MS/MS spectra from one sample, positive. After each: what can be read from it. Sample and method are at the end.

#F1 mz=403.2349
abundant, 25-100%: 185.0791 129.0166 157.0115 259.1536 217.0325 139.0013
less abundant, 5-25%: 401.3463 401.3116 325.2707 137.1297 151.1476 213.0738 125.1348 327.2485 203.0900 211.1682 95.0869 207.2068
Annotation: Tentative composition C24H32N2NaO2+. Much of the strong signal is not assigned to this ion. Retention time: 6.7 min.

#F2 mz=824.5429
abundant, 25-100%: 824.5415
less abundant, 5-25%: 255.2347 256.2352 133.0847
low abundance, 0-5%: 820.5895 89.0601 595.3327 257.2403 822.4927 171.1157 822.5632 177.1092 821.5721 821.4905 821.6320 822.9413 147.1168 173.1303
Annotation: Small ions: 171.1157 C13H15+, 147.1168 C11H15+, 89.0601 C4H9O2+. Possible markers: 89.0601 (polyethylene glycol unit). No confident formula. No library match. Retention time: 6.8 min.

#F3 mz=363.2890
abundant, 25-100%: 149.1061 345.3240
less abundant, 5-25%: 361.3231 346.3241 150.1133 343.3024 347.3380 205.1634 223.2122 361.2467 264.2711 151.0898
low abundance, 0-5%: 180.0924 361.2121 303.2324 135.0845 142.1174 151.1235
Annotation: Tentative composition C23H39O3+. This scan alone may not settle the call. Much of the strong signal is not assigned to this ion. Retention time: 7.1 min.

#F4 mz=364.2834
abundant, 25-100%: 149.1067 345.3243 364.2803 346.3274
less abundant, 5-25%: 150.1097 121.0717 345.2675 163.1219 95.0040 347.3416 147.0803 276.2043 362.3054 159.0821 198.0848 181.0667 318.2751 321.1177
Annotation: Small ions: 163.1219 C10H15N2+, 149.1067 C9H13N2+. No confident formula. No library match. Retention time: 7.1 min.

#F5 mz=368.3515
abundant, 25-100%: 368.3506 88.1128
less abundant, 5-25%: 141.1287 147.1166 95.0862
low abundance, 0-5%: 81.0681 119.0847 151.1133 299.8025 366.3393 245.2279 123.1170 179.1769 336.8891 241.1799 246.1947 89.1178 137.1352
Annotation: Tentative composition C23H46NO2+. Retention time: 7.2 min.

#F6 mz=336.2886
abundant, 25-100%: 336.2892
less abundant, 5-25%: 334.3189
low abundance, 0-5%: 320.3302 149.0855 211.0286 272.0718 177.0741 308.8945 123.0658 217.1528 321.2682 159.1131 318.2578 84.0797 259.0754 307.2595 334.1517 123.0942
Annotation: Tentative composition C21H38NO2+. This scan alone may not settle the call. Retention time: 7.3 min.

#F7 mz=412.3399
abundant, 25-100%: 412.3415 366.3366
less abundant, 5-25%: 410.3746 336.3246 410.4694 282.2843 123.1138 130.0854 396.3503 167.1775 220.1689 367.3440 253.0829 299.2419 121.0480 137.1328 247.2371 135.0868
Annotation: Small ions: 137.1328 C10H17+. No confident formula. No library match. Retention time: 7.4 min.

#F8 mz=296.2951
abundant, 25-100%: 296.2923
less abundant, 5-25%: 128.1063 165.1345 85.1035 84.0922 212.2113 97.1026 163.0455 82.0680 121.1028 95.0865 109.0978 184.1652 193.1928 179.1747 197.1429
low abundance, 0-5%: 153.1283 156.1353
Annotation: Tentative composition C19H38NO+. Retention time: 7.4 min.

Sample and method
Source: Homo sapiens
MS platform: maXis
Study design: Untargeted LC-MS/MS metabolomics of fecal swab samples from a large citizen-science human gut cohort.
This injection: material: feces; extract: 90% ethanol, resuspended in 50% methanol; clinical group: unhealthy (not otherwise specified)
Study: AmericanGut3K dataset
Repository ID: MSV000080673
